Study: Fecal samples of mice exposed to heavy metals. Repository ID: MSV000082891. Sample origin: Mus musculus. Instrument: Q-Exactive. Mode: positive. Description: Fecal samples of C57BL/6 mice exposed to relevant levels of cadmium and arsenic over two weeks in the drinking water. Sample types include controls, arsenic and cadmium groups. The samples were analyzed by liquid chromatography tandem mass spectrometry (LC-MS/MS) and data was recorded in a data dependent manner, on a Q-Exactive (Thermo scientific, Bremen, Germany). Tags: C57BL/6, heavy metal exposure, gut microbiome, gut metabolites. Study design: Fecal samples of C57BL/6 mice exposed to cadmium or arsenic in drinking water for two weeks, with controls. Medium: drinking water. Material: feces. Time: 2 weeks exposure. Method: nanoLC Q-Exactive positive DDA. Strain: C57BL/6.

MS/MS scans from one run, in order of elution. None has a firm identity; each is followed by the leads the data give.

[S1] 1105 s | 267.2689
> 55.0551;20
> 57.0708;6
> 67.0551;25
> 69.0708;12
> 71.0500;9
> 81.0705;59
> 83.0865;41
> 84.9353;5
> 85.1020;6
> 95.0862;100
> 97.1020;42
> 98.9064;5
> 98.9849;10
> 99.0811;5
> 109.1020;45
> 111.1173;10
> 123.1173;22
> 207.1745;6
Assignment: Tentatively the lipid FOH 18:2 (C18H34O, [M+H]+).
Peak formulas, by exact mass: 55.0551 C4H7+ | 57.0708 C4H9+ | 67.0551 C5H7+ | 69.0708 C5H9+ | 71.0500 C4H7O+ | 81.0705 C6H9+ | 83.0865 C6H11+ | 85.1020 C6H13+ | 95.0862 C7H11+ | 97.1020 C7H13+ | 99.0811 C6H11O+ | 109.1020 C8H13+ | 111.1173 C8H15+ | 123.1173 C9H15+

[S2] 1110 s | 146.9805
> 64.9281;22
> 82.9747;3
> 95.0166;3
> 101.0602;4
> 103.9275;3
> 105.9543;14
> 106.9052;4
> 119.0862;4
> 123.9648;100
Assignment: Likely inorganic or metal-containing ion.

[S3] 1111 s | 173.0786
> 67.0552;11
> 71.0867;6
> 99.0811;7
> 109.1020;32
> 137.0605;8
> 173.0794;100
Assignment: Fragments with one fitting formula: 71.0867 C5H11+. No formula scored well. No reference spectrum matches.

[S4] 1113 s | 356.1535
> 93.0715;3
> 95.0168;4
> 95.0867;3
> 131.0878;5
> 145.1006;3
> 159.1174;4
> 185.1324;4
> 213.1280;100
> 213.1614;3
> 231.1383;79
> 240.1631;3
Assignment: Best ion formula, uncertain: C17H26NO5S+.
Peak formulas, by exact mass: 95.0168 C2H7O2S+ | 159.1174 C12H15+ | 185.1324 C14H17+ | 213.1280 C15H17O+ | 231.1383 C15H19O2+

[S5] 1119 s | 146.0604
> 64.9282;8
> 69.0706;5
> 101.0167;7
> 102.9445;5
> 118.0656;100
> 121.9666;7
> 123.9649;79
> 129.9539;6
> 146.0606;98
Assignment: Ion formula C9H8NO+; adduct and structure open. A better scan would help confirm this.
Peak formulas, by exact mass: 118.0656 C8H8N+ | 146.0606 C9H8NO+ precursor

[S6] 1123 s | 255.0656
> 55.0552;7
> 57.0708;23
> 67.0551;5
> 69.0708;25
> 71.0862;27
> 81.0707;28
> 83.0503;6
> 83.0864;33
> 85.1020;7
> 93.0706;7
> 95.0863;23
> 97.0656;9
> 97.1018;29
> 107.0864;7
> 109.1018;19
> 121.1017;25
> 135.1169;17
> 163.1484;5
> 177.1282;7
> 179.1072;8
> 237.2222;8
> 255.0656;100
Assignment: Fragments with one fitting formula: 97.0656 C6H9O+, 85.1020 C6H13+, 83.0864 C6H11+, 83.0503 C5H7O+, 81.0707 C6H9+, 71.0862 C5H11+, 69.0708 C5H9+, 67.0551 C5H7+, 57.0708 C4H9+, 55.0552 C4H7+. No formula scored well. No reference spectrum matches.

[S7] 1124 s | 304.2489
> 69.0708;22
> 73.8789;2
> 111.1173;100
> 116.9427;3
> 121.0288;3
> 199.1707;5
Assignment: [M+NH4]+ of C16H30O4, probably 2,2,4-Trimethyl-1,3-pentadienol diisobutyrate, CC(C)C(=O)OCC(C)(C)C(OC(=O)C(C)C)C(C)C. Class: Carboxylic acids and derivatives.
Possible structures for C16H30O4 [M+NH4]+ (probability): 2,2,4-Trimethyl-1,3-pentadienol diisobutyrate, CC(C)C(=O)OCC(C)(C)C(OC(=O)C(C)C)C(C)C: 87% | (3-butanoyloxy-2,2,4-trimethylpentyl) butanoate, CCCC(=O)OCC(C)(C)C(OC(=O)CCC)C(C)C: 4% | other: 9%
Peak formulas, by exact mass: 69.0708 C5H9+ | 111.1173 C8H15+ | 199.1707 C12H23O2+

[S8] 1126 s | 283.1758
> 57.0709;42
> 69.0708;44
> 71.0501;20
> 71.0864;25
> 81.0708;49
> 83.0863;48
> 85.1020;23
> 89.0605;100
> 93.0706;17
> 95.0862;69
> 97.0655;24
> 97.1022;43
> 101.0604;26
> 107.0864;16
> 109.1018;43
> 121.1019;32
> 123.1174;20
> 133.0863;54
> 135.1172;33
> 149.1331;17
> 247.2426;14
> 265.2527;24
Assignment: Best ion formula, uncertain: C12H27O7+. A better scan would help confirm this.
Possible structures for C12H26O7 [M+H]+ (probability): Hexaethylene glycol, OCCOCCOCCOCCOCCOCCO: 18% | other: 82%
Peak formulas, by exact mass: 57.0709 C4H9+ | 69.0708 C5H9+ | 71.0501 C4H7O+ | 71.0864 C5H11+ | 81.0708 C6H9+ | 83.0863 C6H11+ | 85.1020 C6H13+ | 89.0605 C4H9O2+ | 93.0706 C7H9+ | 95.0862 C7H11+ | 97.0655 C6H9O+ | 97.1022 C7H13+ | 101.0604 C5H9O2+ | 107.0864 C8H11+ | 109.1018 C8H13+ | 121.1019 C9H13+ | 123.1174 C9H15+ | 133.0863 C6H13O3+ | 135.1172 C10H15+ | 149.1331 C11H17+

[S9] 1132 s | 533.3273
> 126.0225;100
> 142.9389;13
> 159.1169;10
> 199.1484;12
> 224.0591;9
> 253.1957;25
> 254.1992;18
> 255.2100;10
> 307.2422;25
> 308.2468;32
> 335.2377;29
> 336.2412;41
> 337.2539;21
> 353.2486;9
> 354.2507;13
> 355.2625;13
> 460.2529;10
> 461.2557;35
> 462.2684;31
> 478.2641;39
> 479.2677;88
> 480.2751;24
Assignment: [M+NH4]+ of C26H45NO7S; a weak lead is CC(CC(O)C(=O)NCCS(=O)(=O)O)C1CCC2C3C(O)CC4CC(O)CCC4(C)C3CCC12C or something close to it. Class: Steroids and steroid derivatives.
Possible structures for C26H45NO7S [M+NH4]+ (probability): CC(CC(O)C(=O)NCCS(=O)(=O)O)C1CCC2C3C(O)CC4CC(O)CCC4(C)C3CCC12C: 34% | other: 66%
Peak formulas, by exact mass: 126.0225 C2H8NO3S+ | 159.1169 C12H15+ | 199.1484 C15H19+ | 224.0591 C7H14NO5S+ | 253.1957 C19H25+ | 308.2468 C18H32N2O2+• | 336.2412 C16H34NO6+ | 354.2507 C16H36NO7+ | 355.2625 C19H35N2O4+ | 460.2529 C23H40O7S+• | 462.2684 C26H40NO4S+

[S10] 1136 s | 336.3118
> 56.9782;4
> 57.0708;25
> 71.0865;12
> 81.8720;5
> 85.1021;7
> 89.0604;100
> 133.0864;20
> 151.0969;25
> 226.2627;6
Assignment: [M+NH4]+ of C18H38O4; probably Triethylene Glycol Monododecyl Ether, CCCCCCCCCCCCOCCOCCOCCO or a near isomer. Class: Organooxygen compounds.
Possible structures for C18H38O4 [M+NH4]+ (probability): Triethylene Glycol Monododecyl Ether, CCCCCCCCCCCCOCCOCCOCCO: 77% | 2-[2-[2-(10-methylundecoxy)ethoxy]ethoxy]ethanol, CC(C)CCCCCCCCCOCCOCCOCCO: 3% | other: 20%
Peak formulas, by exact mass: 57.0708 C4H9+ | 71.0865 C5H11+ | 85.1021 C6H13+ | 151.0969 C6H15O4+

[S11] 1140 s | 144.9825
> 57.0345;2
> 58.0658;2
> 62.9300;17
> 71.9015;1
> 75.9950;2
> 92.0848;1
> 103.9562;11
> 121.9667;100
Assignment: Likely inorganic or metal-containing ion. A better scan would help confirm this.

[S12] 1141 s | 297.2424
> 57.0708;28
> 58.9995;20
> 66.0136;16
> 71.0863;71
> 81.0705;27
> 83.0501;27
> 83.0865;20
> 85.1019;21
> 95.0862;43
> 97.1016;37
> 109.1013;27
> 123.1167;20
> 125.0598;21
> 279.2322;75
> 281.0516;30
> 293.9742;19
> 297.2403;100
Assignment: Neutral losses: H2O to 279.2322. Fragments with one fitting formula: 123.1167 C9H15+, 109.1013 C8H13+, 97.1016 C7H13+, 95.0862 C7H11+, 85.1019 C6H13+, 83.0865 C6H11+, 83.0501 C5H7O+, 81.0705 C6H9+, 71.0863 C5H11+, 57.0708 C4H9+. No formula scored well. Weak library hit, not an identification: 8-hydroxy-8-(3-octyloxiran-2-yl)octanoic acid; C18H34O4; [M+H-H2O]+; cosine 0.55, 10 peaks.

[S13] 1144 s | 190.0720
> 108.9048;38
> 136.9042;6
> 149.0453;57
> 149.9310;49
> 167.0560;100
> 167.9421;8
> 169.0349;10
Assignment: Likely siloxane background ion.

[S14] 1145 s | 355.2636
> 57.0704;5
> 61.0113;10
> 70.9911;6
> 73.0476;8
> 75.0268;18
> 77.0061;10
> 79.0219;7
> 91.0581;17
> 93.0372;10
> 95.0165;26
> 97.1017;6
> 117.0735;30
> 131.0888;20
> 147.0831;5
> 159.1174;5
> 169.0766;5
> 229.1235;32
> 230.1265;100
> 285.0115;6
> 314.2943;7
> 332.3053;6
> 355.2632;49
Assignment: Ion formula C24H35O2+; adduct and structure open. A better scan would help confirm this. Much of the strong signal is not assigned to this ion.

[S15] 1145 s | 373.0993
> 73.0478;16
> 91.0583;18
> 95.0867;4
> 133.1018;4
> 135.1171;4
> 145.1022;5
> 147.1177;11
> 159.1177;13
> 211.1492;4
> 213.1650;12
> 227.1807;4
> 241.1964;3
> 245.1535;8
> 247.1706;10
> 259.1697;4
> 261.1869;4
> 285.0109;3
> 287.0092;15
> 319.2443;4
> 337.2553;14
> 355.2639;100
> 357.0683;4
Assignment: Fragments with one fitting formula: 159.1177 C12H15+, 147.1177 C11H15+. No formula scored well. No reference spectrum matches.

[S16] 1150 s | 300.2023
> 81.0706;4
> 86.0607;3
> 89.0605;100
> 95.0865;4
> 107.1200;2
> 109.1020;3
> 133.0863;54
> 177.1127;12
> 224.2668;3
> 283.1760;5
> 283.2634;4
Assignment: [M+NH4]+ of C12H26O7, probably Hexaethylene glycol, OCCOCCOCCOCCOCCOCCO. Class: Organooxygen compounds.
Possible structures for C12H26O7 [M+NH4]+ (probability): Hexaethylene glycol, OCCOCCOCCOCCOCCOCCO: 90% | other: 10%
Peak formulas, by exact mass: 81.0706 C6H9+ | 89.0605 C4H9O2+ (*CCOCCO) | 95.0865 C7H11+ | 133.0863 C6H13O3+ (*CCOCCOCCO) | 283.1760 C12H27O7+

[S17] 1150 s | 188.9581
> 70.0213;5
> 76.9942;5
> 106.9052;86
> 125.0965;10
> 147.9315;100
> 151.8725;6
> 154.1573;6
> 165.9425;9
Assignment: Likely inorganic or metal-containing ion.

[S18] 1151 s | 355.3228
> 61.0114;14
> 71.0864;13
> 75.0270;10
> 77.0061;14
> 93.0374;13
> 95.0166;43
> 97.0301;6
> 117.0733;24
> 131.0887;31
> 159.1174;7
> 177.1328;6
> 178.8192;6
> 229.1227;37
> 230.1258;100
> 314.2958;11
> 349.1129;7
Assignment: Fragments with one fitting formula: 71.0864 C5H11+. No formula scored well. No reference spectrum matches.

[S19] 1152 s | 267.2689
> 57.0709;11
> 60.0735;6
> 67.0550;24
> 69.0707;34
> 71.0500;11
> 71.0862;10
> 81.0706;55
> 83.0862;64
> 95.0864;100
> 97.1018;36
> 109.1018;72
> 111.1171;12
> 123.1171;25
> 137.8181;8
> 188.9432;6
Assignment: Tentatively the lipid FOH 18:2 (C18H34O, [M+H]+).
Peak formulas, by exact mass: 57.0709 C4H9+ | 67.0550 C5H7+ | 69.0707 C5H9+ | 71.0500 C4H7O+ | 71.0862 C5H11+ | 81.0706 C6H9+ | 83.0862 C6H11+ | 95.0864 C7H11+ | 97.1018 C7H13+ | 109.1018 C8H13+ | 111.1171 C8H15+ | 123.1171 C9H15+

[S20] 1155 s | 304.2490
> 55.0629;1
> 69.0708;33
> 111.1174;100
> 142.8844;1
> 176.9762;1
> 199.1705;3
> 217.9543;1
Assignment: [M+NH4]+ of C16H30O4, probably 2,2,4-Trimethyl-1,3-pentadienol diisobutyrate, CC(C)C(=O)OCC(C)(C)C(OC(=O)C(C)C)C(C)C. Class: Carboxylic acids and derivatives.
Possible structures for C16H30O4 [M+NH4]+ (probability): 2,2,4-Trimethyl-1,3-pentadienol diisobutyrate, CC(C)C(=O)OCC(C)(C)C(OC(=O)C(C)C)C(C)C: 90% | other: 10%
Peak formulas, by exact mass: 69.0708 C5H9+ | 111.1174 C8H15+

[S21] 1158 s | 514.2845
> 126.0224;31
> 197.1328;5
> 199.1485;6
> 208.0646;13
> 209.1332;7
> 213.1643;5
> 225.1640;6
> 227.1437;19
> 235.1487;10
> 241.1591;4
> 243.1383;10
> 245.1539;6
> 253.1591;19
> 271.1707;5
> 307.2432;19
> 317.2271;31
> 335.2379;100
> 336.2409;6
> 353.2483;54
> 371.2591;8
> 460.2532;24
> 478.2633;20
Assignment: Tentatively 7-oxo-taurodeoxycholate, CC(CCC(=O)NCCS(=O)(=O)O)C1CCC2C3C(=O)CC4CC(O)CCC4(C)C3CC(O)C12C (C26H43NO7S, [M+H]+). Class: Steroids and steroid derivatives.
Possible structures for C26H43NO7S [M+H]+ (probability): 7-oxo-taurodeoxycholate, CC(CCC(=O)NCCS(=O)(=O)O)C1CCC2C3C(=O)CC4CC(O)CCC4(C)C3CC(O)C12C: 53% | other: 47%
Peak formulas, by exact mass: 126.0224 C2H8NO3S+ | 197.1328 C15H17+ | 199.1485 C15H19+ | 208.0646 C7H14NO4S+ | 209.1332 C16H17+ | 213.1643 C16H21+ | 225.1640 C17H21+ | 227.1437 C16H19O+ | 235.1487 C18H19+ | 241.1591 C17H21O+ | 243.1383 C16H19O2+ | 245.1539 C16H21O2+ | 253.1591 C18H21O+ | 271.1707 C18H23O2+ | 307.2432 C23H31+ | 317.2271 C24H29+ | 335.2379 C24H31O+ | 353.2483 C24H33O2+ | 371.2591 C24H35O3+ | 460.2532 C26H38NO4S+ | 478.2633 C26H40NO5S+

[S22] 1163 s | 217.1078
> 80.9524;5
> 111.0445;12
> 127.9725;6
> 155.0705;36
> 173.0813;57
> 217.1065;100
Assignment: Tentatively Lactone G (AA-DEG), O=C1CCCCC(=O)OCCOCCO1 (C10H16O5, [M+H]+). A better scan would help confirm this.
Possible structures for C10H16O5 [M+H]+ (probability): Lactone G (AA-DEG), O=C1CCCCC(=O)OCCOCCO1: 56% | other: 44%
Peak formulas, by exact mass: 111.0445 C6H7O2+ | 155.0705 C8H11O3+ | 173.0813 C8H13O4+ | 217.1065 C10H17O5+ precursor
